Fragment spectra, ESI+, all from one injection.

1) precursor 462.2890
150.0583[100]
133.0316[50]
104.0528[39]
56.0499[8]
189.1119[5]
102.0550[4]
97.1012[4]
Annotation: Tentative composition C23H44NO6S+. Confidence 0.72. Observed at 3.6 min.
Annotated peaks: 56.0499 C3H6N+ | 97.1012 C7H13+ | 102.0550 C4H8NO2+ | 104.0528 C4H10NS+ | 133.0316 C5H9O2S+ | 150.0583 C5H12NO2S+ | 189.1119 C9H17O4+

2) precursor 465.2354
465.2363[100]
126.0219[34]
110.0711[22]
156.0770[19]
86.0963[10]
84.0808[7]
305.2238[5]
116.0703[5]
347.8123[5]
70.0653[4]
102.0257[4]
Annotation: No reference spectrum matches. Formula: undetermined. Low-mass fragments fit 156.0770 C6H10N3O2+, 116.0703 C5H10NO2+, 110.0711 C5H8N3+, 86.0963 C5H12N+, 84.0808 C5H10N+, 70.0653 C4H8N+. Observed at 3.4 min.

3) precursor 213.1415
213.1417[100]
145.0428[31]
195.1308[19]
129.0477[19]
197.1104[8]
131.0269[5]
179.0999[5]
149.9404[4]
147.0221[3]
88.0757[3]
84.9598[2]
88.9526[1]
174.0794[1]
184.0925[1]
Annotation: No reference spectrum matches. Formula: undetermined. Mass differences fit H2O to 195.1308. Observed at 3.6 min.

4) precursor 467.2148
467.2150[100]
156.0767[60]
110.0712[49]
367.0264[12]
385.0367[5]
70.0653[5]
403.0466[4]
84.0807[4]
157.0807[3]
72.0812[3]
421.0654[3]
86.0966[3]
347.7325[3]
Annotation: Ion formula C24H32N2NaO6+; adduct and structure open. This ion alone may not settle the call. Observed at 3.4 min.

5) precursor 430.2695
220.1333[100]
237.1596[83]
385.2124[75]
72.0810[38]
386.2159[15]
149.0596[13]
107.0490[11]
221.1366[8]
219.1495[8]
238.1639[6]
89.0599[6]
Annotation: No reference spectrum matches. Ranked ion formulas (unconfirmed): C24H36N3O4+ (89% of fragment height). Top candidate: [M+H]+ of C24H35N3O4. Under C24H36N3O4+: fragments: 385.2124 C22H29N2O4+, 237.1596 C13H21N2O2+, 220.1333 C13H18NO2+, 219.1495 C13H19N2O+, 149.0596 C9H9O2+, 107.0490 C7H7O+, 72.0810 C4H10N+. Mass differences fit C2H7N to 385.2124. Observed at 3.4 min.

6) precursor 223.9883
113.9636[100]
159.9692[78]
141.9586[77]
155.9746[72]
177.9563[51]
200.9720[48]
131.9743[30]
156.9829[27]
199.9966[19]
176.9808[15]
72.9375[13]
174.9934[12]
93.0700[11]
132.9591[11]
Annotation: Likely inorganic or metal-containing ion. Confidence 0.80. Observed at 3.5 min.

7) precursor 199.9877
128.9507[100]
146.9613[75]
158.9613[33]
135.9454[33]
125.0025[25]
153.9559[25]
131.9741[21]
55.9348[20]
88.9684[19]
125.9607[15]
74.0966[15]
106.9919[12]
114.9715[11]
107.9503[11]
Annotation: Likely inorganic or metal-containing ion. Confidence 0.80. Observed at 3.5 min.

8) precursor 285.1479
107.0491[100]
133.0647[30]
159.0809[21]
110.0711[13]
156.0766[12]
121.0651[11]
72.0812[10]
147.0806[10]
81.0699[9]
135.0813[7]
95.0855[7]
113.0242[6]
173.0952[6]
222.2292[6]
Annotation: Tentatively Enterodiol, OCC(Cc1cccc(O)c1)C(CO)Cc1cccc(O)c1 (C18H22O4, [M+H-H2O]+). Confidence 0.62. Observed at 3.7 min.
Annotated peaks: 81.0699 C6H9+ | 95.0855 C7H11+ | 107.0491 C7H7O+ | 113.0242 C5H5O3+ | 121.0651 C8H9O+ | 133.0647 C9H9O+ | 135.0813 C9H11O+ | 147.0806 C10H11O+ | 159.0809 C11H11O+ | 173.0952 C12H13O+
Ranked candidates: Enterodiol, OCC(Cc1cccc(O)c1)C(CO)Cc1cccc(O)c1 as [M+H-H2O]+ (62%) | Oc1cccc(CC2COCC2Cc2cccc(O)c2)c1 as [M+H]+ (21%) | none of these (17%)

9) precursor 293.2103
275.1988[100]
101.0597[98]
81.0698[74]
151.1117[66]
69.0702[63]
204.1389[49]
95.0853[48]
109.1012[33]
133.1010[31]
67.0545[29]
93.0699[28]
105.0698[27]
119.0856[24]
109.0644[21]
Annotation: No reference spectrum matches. Formula: undetermined. Low-mass fragments fit 151.1117 C10H15O+, 133.1010 C10H13+, 119.0856 C9H11+, 109.1012 C8H13+, 109.0644 C7H9O+, 105.0698 C8H9+, 101.0597 C5H9O2+, 95.0853 C7H11+, 93.0699 C7H9+, 81.0698 C6H9+, 69.0702 C5H9+, 67.0545 C5H7+. Observed at 3.7 min.

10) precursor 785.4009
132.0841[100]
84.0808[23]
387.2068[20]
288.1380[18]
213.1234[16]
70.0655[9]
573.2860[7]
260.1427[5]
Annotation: Likely formula C38H56N8O8S ([M+H]+, ion C38H57N8O8S+). Confidence 0.78. Observed at 3.6 min.
Annotated peaks: 70.0655 C4H8N+ | 84.0808 C5H10N+ | 132.0841 C6H14NS+
Ranked candidates for C38H56N8O8S [M+H]+: CSCCC(C(=O)NC(CCC(N)=O)C(=O)NC(C(=O)NC(Cc1c[nH]c2ccccc12)C(=O)N1CCCC1C(=O)N1CCCC1C(=O)O)C(C)C)N(C)C (in silico) (10%) | none of these (90%)

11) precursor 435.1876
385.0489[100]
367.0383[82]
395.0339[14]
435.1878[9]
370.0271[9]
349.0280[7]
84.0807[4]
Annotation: Tentative composition C23H28N2NaO5+. This ion alone may not settle the call. Some main peaks are unassigned, so the spectrum may be mixed. Observed at 3.6 min.

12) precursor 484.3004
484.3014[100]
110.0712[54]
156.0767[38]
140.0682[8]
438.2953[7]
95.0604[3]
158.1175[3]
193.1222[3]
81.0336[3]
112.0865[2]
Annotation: Likely formula C24H41N3O7 ([M+H]+, ion C24H42N3O7+). Likely class: Carboxylic acids and derivatives. Confidence 0.80. Observed at 3.7 min.
Annotated peaks: 81.0336 C5H5O+ | 95.0604 C5H7N2+ | 110.0712 C5H8N3+ | 112.0865 C5H10N3+ | 156.0767 C6H10N3O2+ | 158.1175 C8H16NO2+ | 193.1222 C12H17O2+ | 438.2953 C23H40N3O5+ | 484.3014 C24H42N3O7+ (precursor)
Ranked candidates for C24H41N3O7 [M+H]+: CC(CCCCCCCCCC(=O)NC(Cc1cnc[nH]1)C(=O)O)OC1OC(C)C(O)CC1O (in silico) (11%) | none of these (89%)

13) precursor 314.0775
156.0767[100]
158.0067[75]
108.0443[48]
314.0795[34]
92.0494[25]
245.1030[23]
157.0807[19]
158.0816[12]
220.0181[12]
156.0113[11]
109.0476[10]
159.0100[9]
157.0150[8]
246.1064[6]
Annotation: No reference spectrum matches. Formula: undetermined. Low-mass fragments fit 158.0816 C7H12NO3+, 156.0767 C6H10N3O2+, 108.0443 C6H6NO+, 92.0494 C6H6N+. Observed at 3.6 min.

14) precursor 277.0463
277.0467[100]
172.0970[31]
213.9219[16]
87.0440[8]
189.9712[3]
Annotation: Tentative composition C15H10NaO4+. This ion alone may not settle the call. Observed at 3.7 min.

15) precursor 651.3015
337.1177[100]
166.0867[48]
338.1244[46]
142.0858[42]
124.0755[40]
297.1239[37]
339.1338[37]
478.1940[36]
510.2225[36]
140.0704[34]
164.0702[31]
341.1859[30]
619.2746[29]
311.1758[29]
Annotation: Likely formula C34H42N4O9 ([M+H]+, ion C34H43N4O9+). Confidence 0.85. Observed at 3.4 min.
Annotated peaks: 124.0755 C7H10NO+ | 140.0704 C7H10NO2+ | 142.0858 C7H12NO2+ | 164.0702 C9H10NO2+ | 166.0867 C9H12NO2+ | 297.1239 C17H17N2O3+ | 311.1758 C19H23N2O2+ | 337.1177 C19H17N2O4+ | 338.1244 C16H20NO7+ | 339.1338 C19H19N2O4+ | 341.1859 C20H25N2O3+ | 478.1940 C23H30N2O9+• | 510.2225 C27H32N3O7+ | 619.2746 C33H39N4O8+

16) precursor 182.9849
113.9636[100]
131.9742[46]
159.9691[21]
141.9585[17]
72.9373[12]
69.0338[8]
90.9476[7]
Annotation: Likely inorganic or metal-containing ion. Confidence 0.80. Observed at 3.5 min.

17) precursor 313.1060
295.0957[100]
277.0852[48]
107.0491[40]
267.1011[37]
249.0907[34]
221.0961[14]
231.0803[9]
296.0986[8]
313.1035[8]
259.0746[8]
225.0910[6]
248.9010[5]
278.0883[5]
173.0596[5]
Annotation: Likely formula C18H16O5 ([M+H]+, ion C18H17O5+). Confidence 0.86. Observed at 3.4 min.
Annotated peaks: 107.0491 C7H7O+ | 173.0596 C11H9O2+ | 221.0961 C16H13O+ | 225.0910 C15H13O2+ | 231.0803 C17H11O+ | 249.0907 C17H13O2+ | 259.0746 C18H11O2+ | 267.1011 C17H15O3+ | 277.0852 C18H13O3+ | 295.0957 C18H15O4+ | 313.1035 C18H17O5+ (precursor)

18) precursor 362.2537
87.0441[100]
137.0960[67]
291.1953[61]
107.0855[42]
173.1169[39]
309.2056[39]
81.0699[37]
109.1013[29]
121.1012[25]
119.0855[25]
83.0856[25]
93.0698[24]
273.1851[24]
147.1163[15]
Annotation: [M+NH4]+ of C18H32O6; a weak lead is delta14-9-PhytoF, CCC(O)C=CC(O)C1CC(O)C(CCCCCCCC(=O)O)O1 or something close to it. Confidence 0.57. Observed at 3.5 min.
Annotated peaks: 81.0699 C6H9+ | 83.0856 C6H11+ | 87.0441 C4H7O2+ | 93.0698 C7H9+ | 107.0855 C8H11+ | 109.1013 C8H13+ | 119.0855 C9H11+ | 121.1012 C9H13+ | 137.0960 C9H13O+ | 147.1163 C11H15+ | 173.1169 C9H17O3+ | 273.1851 C18H25O2+ | 291.1953 C18H27O3+ | 309.2056 C18H29O4+
Ranked candidates for C18H32O6 [M+NH4]+: delta14-10-PhytoF, CCC(O)C=CC1OC(C(O)CCCCCCCC(=O)O)CC1O (13%) | delta14-9-PhytoF, CCC(O)C=CC(O)C1CC(O)C(CCCCCCCC(=O)O)O1 (9%) | delta10-13-PhytoF, CCC1OC(C(O)C=CC(O)CCCCCCCC(=O)O)CC1O (4%) | FA 18:2+4O, CCC(O)C1CC(O)C(C=CC(O)CCCCCCCC(=O)O)O1 (4%) | none of these (70%)

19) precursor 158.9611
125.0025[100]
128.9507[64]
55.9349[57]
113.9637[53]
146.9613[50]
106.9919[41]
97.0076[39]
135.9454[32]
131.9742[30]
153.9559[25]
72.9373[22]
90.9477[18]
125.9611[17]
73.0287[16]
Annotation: Likely inorganic or metal-containing ion. Confidence 0.80. Observed at 3.7 min.

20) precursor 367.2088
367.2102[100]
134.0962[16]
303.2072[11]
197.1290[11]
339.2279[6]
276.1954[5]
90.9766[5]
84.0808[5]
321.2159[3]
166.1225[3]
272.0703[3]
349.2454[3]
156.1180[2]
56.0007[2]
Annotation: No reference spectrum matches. Formula: undetermined. Low-mass fragments fit 166.1225 C10H16NO+, 134.0962 C9H12N+, 84.0808 C5H10N+. Observed at 3.8 min.

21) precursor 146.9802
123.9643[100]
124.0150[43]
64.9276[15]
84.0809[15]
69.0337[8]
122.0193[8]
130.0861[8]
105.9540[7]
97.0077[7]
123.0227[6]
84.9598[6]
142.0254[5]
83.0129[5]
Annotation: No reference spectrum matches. Formula: undetermined. Observed at 3.5 min.

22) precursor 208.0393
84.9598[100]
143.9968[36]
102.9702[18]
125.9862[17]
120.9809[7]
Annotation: Probably not a sample metabolite as such: calcium adduct ion, CaC7H10N3O2+. Confidence 0.80. Observed at 3.4 min.

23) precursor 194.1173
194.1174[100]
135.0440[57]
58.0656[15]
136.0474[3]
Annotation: Tentatively (4-carboxyphenyl)methyl-trimethylazanium, C[N+](C)(C)Cc1ccc(C(=O)O)cc1 (C11H16NO2, [M]+). Confidence 0.58. Observed at 3.7 min.
Annotated peaks: 58.0656 C3H8N+ | 135.0440 C8H7O2+ | 194.1174 C11H16NO2+ (precursor)
Ranked candidates for C11H16NO2 [M]+: (4-carboxyphenyl)methyl-trimethylazanium, C[N+](C)(C)Cc1ccc(C(=O)O)cc1 (58%) | (3-carboxyphenyl)methyl-trimethylazanium, C[N+](C)(C)Cc1cccc(C(=O)O)c1 (6%) | none of these (36%)

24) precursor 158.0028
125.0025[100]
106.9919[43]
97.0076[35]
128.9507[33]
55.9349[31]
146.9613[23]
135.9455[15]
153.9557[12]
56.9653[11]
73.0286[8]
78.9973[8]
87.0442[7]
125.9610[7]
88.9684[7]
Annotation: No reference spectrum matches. Formula: undetermined. Observed at 3.5 min.

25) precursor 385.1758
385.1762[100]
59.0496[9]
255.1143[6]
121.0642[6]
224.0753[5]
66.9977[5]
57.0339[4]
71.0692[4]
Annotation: Tentative composition C21H25N2O5+. Observed at 3.8 min.

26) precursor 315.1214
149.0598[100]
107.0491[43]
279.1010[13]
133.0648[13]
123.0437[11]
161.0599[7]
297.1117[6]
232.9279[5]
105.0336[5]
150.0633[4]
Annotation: Likely formula C18H18O5 ([M+H]+, ion C18H19O5+). Likely class: Furanoid lignans. Confidence 0.99. Observed at 3.6 min.
Annotated peaks: 105.0336 C7H5O+ | 107.0491 C7H7O+ | 123.0437 C7H7O2+ | 133.0648 C9H9O+ | 149.0598 C9H9O2+ | 161.0599 C10H9O2+ | 279.1010 C18H15O3+ | 297.1117 C18H17O4+
Ranked candidates for C18H18O5 [M+H]+: 4-Hydroxyenterolactone, O=C1OCC(Cc2cccc(O)c2)C1Cc1ccc(O)c(O)c1 (23%) | 4'-Hydroxyenterolactone, O=C1OCC(Cc2ccc(O)c(O)c2)C1Cc1cccc(O)c1 (20%) | 5-Hydroxyenterolactone, O=C1OCC(Cc2cccc(O)c2)C1Cc1cc(O)cc(O)c1 (6%) | 2'-Hydroxyenterolactone, O=C1OCC(Cc2cccc(O)c2O)C1Cc1cccc(O)c1 (5%) | none of these (46%)

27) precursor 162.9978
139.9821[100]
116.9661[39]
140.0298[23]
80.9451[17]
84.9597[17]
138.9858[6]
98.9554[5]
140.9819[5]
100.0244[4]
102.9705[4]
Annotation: Likely inorganic or metal-containing ion. Confidence 0.80. Observed at 3.4 min.

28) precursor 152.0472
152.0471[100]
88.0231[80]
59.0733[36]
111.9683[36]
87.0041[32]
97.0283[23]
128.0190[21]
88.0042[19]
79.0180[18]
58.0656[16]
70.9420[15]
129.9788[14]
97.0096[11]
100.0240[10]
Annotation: Tentative composition C6H11KNO+. This ion alone may not settle the call. Some main peaks are unassigned, so the spectrum may be mixed. Observed at 3.8 min.

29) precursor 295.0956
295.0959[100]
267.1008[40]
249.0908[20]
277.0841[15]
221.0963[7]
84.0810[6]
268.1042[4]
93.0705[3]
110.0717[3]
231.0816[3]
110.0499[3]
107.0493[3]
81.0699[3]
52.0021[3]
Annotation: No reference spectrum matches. Formula: undetermined. Mass differences fit CO to 267.1008, CH2O2 to 249.0908, C2H2O3 to 221.0963. Low-mass fragments fit 107.0493 C7H7O+, 93.0705 C7H9+, 84.0810 C5H10N+, 81.0699 C6H9+. Observed at 3.4 min.

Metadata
Organism or sample type: Mus musculus
MS platform: Q Exactive
Preparation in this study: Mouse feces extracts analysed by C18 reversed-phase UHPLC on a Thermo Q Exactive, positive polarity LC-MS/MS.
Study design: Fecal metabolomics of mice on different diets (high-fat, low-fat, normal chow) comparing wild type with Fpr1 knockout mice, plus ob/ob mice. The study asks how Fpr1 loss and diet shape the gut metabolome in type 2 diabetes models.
Material: feces
Medium: normal chow diet
Genotype: wild type
Data set: SEED - Fpr1
MassIVE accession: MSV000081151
